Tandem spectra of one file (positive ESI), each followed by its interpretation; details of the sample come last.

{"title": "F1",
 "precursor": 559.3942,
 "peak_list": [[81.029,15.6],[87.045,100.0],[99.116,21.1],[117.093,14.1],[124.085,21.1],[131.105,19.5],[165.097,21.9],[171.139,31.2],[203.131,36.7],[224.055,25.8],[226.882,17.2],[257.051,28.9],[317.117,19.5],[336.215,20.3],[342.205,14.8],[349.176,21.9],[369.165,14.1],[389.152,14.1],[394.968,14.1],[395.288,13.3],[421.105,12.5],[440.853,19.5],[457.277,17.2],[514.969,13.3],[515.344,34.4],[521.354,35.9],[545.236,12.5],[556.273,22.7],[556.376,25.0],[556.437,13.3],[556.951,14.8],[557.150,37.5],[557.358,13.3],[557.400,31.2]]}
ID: Low-mass fragments fit 99.116 C7H15+, 87.045 C4H7O2+. Elutes at 9.6 min.

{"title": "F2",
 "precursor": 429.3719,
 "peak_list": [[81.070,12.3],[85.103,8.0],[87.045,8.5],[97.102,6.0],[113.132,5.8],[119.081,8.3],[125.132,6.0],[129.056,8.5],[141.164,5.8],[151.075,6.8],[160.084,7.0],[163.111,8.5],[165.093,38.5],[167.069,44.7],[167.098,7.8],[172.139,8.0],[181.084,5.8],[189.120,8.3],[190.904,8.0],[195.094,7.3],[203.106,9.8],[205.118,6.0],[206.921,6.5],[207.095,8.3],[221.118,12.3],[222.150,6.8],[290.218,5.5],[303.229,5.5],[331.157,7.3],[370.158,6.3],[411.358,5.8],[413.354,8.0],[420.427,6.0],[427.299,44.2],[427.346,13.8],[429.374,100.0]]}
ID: Assigned ions: 203.106 C13H15O2+, 163.111 C11H15O+, 151.075 C9H11O2+, 125.132 C9H17+, 87.045 C4H7O2+, 81.070 C6H9+. Ion formula probably C29H49O2+. Elutes at 9.1 min.

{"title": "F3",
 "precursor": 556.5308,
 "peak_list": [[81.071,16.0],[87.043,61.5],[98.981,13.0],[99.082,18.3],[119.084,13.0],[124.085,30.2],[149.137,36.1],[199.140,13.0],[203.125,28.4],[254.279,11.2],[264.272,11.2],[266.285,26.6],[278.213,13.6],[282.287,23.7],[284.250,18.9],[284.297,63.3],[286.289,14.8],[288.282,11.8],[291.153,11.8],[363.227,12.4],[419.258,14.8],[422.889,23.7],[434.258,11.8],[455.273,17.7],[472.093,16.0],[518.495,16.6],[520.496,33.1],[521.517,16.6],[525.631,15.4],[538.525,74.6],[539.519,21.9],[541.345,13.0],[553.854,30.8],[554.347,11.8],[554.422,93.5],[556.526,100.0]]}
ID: Fragment formulas: 266.285 C18H36N+, 87.043 C4H7O2+. Ion formula probably C34H70NO4+. Elutes at 9.4 min.

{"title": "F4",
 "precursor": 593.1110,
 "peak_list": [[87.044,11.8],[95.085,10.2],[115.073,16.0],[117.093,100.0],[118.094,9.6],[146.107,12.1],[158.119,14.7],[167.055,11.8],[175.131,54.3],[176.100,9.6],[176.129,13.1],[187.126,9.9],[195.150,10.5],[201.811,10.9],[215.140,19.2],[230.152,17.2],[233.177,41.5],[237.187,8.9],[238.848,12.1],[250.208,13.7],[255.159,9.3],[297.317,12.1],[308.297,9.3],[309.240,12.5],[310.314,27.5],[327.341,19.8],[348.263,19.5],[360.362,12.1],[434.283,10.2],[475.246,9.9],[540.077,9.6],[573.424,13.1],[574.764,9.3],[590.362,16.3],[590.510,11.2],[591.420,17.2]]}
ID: Low-mass fragments fit 95.085 C7H11+, 87.044 C4H7O2+. Elutes at 9.3 min.

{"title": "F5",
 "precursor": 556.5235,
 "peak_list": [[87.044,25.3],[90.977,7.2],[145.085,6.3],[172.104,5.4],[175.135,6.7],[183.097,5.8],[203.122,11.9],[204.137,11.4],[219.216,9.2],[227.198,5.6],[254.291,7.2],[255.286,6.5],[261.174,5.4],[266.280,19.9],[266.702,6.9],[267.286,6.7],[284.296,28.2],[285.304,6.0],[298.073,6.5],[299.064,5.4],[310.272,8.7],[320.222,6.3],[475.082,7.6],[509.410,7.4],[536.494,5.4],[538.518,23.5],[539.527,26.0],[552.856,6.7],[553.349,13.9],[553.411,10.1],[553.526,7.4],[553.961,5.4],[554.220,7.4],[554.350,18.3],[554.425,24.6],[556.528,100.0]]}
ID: Low-mass fragments fit 87.044 C4H7O2+. Elutes at 9.4 min.

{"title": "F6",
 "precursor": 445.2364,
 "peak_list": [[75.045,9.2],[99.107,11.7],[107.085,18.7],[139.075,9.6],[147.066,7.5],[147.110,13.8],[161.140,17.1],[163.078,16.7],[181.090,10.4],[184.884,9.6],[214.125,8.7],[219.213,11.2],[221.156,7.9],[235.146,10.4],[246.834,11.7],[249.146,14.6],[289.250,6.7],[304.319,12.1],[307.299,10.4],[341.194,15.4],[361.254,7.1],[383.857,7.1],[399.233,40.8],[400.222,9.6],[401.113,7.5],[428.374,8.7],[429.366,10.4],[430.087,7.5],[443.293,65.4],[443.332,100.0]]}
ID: Low-mass fragments fit 161.140 C6H17N4O+, 107.085 C8H11+, 75.045 C3H7O2+. Elutes at 9.2 min.

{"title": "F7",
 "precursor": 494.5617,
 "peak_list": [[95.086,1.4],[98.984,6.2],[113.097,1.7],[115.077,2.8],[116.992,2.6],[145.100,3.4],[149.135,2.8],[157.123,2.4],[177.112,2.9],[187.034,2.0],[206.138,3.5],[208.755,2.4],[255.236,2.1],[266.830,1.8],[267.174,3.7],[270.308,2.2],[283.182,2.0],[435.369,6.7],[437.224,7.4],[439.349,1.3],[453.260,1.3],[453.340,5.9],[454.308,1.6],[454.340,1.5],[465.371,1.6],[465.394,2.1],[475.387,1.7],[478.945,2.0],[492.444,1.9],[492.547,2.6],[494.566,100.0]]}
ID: Low-mass fragments fit 157.123 C9H17O2+, 145.100 C11H13+, 95.086 C7H11+. Elutes at 9.2 min.

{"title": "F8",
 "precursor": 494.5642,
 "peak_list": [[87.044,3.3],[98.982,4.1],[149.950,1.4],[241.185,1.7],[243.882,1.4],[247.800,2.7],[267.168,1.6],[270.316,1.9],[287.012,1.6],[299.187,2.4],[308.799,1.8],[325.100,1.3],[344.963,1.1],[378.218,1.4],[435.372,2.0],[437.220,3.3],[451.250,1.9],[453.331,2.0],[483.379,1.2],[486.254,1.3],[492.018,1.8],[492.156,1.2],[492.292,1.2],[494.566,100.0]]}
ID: Ion formula probably C34H72N+. This scan alone may not settle the call. Elutes at 9.5 min.

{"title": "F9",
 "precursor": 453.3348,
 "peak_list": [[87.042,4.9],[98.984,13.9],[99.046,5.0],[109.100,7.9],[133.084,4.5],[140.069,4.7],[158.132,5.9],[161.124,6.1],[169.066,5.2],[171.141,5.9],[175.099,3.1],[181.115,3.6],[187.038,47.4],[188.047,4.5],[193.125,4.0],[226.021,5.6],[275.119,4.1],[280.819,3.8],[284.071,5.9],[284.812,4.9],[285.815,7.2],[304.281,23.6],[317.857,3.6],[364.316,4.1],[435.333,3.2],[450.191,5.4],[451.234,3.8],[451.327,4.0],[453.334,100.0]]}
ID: Ion formula C30H45O3+; adduct and structure open. This scan alone may not settle the call. Elutes at 9.1 min.

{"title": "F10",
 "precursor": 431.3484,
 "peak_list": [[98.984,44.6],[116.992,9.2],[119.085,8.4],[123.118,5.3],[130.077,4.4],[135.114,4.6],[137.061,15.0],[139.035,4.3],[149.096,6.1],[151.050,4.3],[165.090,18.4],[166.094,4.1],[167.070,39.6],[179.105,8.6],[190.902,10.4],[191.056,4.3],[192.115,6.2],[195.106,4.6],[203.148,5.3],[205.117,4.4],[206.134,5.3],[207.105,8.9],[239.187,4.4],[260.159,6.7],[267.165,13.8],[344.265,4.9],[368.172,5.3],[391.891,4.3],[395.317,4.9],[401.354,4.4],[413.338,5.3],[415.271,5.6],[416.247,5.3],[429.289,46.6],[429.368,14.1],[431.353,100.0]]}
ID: Losses from the precursor: H2O to 413.338. Low-mass fragments fit 149.096 C10H13O+, 119.085 C9H11+. Elutes at 9.1 min.

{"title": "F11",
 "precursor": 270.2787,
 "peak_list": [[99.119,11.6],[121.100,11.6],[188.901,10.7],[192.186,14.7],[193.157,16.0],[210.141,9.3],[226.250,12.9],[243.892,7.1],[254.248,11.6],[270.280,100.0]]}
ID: Ion formula probably C17H36NO+. This scan alone may not settle the call. Elutes at 9.3 min.

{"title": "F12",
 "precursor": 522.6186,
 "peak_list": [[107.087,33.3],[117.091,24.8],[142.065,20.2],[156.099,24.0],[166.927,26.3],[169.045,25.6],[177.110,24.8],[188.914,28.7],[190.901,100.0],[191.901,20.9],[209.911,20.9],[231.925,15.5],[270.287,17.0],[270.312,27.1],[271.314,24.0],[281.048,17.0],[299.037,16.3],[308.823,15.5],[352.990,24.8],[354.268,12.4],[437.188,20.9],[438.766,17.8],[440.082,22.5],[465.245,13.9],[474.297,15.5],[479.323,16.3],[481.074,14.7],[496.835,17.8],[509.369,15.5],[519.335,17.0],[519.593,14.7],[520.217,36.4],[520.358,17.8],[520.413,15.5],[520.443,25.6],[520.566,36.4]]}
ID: Low-mass fragments fit 142.065 C10H8N+, 117.091 C6H13O2+. Elutes at 9.5 min.

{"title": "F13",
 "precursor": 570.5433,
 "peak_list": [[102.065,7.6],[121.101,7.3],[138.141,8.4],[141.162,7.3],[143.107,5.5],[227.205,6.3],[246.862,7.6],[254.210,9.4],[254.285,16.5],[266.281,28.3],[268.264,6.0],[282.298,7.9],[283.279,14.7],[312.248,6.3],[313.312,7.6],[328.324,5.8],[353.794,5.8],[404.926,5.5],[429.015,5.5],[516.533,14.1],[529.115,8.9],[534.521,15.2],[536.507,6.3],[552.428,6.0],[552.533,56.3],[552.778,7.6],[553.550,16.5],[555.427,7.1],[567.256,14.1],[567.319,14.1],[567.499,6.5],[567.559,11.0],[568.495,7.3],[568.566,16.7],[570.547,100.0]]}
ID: Losses from the precursor: H2O to 552.533, 2 H2O to 534.521. Fragments: 552.533 C35H70NO3+, 534.521 C35H68NO2+, 254.285 C17H36N+. Ion formula probably C35H72NO4+. Elutes at 9.6 min.

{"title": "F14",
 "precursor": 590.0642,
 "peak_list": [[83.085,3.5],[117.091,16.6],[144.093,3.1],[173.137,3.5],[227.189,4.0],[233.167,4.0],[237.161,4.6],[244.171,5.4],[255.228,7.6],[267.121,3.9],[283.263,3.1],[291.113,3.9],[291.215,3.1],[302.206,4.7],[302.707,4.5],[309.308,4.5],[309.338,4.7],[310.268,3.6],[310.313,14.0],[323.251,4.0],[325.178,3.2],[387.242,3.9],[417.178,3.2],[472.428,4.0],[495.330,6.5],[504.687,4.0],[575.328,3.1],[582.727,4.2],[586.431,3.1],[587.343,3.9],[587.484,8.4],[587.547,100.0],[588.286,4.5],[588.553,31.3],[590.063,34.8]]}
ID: Likely inorganic or metal-containing ion. This scan alone may not settle the call. Elutes at 9.1 min.

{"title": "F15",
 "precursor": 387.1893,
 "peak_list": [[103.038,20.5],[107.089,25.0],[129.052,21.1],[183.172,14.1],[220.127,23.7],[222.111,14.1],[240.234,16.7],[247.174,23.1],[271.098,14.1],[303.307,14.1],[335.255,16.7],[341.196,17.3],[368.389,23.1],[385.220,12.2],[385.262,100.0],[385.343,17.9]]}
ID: Ion formula probably C21H27N2O5+. This scan alone may not settle the call. Elutes at 9.5 min.

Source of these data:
Organism: Homo sapiens
Acquired on: maXis
Study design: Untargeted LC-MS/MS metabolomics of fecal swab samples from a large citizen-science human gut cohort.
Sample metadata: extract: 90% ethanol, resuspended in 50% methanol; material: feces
Project: AmericanGut3K dataset
Accession: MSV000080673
